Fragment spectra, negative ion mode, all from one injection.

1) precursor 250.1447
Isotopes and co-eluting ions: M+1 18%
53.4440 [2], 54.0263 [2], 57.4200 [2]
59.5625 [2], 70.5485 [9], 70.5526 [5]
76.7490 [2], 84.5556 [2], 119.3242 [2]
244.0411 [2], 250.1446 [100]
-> Likely inorganic or metal-containing ion. This scan alone may not settle the call. RT 128 s. Collision energy 21.5.

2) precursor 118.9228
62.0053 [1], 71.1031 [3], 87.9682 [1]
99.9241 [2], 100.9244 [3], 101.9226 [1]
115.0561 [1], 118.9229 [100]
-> Likely inorganic or metal-containing ion. RT 127 s. Collision energy 21.5.

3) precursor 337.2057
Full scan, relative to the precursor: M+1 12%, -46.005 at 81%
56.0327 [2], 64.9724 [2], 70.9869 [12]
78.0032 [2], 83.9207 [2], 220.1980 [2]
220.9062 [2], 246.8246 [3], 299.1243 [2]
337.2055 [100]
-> Best ion formula, uncertain: C16H33O5S-. Another ion of the same compound would help confirm this. RT 124 s. Collision energy 21.5.

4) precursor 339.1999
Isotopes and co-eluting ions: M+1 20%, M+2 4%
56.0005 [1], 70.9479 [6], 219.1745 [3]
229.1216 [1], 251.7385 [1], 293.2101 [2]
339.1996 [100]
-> Ion formula C19H31O3S-; adduct and structure open. This scan alone may not settle the call. RT 129 s. Collision energy 21.5.

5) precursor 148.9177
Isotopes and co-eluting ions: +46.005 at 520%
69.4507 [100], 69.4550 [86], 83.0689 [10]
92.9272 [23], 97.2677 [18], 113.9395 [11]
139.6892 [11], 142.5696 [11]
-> Likely inorganic or metal-containing ion. This scan alone may not settle the call. RT 125 s. Collision energy 21.5.

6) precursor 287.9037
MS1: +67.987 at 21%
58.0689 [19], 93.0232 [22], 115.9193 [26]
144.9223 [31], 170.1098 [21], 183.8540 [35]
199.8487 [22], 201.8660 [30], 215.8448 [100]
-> Likely inorganic or metal-containing ion. RT 128 s. Collision energy 21.5.

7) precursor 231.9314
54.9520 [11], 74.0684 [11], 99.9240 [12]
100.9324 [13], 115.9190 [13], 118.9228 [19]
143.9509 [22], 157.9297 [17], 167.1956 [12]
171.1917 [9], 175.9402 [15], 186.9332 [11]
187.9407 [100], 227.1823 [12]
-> Likely inorganic or metal-containing ion. RT 129 s. Collision energy 21.5.

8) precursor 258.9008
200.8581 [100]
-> Likely inorganic or metal-containing ion. This scan alone may not settle the call. RT 125 s. Collision energy 21.5.

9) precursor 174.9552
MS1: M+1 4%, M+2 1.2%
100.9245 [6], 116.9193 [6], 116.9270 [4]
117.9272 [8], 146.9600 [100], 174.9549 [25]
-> Likely inorganic or metal-containing ion. RT 129 s. Collision energy 21.5.

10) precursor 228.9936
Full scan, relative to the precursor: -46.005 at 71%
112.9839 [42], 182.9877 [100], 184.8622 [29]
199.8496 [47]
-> Likely inorganic or metal-containing ion. RT 126 s. Collision energy 21.5.

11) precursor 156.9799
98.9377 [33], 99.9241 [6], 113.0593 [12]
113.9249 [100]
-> Likely inorganic or metal-containing ion. RT 127 s. Collision energy 21.5.

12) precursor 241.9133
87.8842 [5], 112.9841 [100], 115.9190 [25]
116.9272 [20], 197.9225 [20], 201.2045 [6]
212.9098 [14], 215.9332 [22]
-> Likely inorganic or metal-containing ion. RT 125 s. Collision energy 21.5.

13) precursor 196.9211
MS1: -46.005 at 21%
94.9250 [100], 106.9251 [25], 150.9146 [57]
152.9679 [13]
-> Likely inorganic or metal-containing ion. This scan alone may not settle the call. RT 128 s. Collision energy 21.5.

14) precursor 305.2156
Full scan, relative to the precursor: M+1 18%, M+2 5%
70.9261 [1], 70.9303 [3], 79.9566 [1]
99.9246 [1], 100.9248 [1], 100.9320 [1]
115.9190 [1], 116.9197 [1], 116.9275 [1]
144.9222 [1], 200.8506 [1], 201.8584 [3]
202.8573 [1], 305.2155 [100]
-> Ion formula C16H33O3S-; adduct and structure open. This scan alone may not settle the call. RT 126 s. Collision energy 21.5.

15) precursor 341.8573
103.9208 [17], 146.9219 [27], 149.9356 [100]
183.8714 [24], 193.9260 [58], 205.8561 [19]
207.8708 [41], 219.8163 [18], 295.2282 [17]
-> Likely inorganic or metal-containing ion. RT 128 s. Collision energy 21.5.

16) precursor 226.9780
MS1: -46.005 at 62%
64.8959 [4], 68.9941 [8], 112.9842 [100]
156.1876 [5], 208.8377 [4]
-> Likely inorganic or metal-containing ion. RT 127 s. Collision energy 21.5.

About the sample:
Organism or sample type: Solanum lycopersicum
Acquired on: Thermo Q Exactive Plus Orbitrap
Sample metadata: treatment: control (no waterlogging); material: roots; extract: isopropanol/chloroform/methanol lipid extraction; strain: Moneymaker; method: C30 reversed phase, negative mode
Project: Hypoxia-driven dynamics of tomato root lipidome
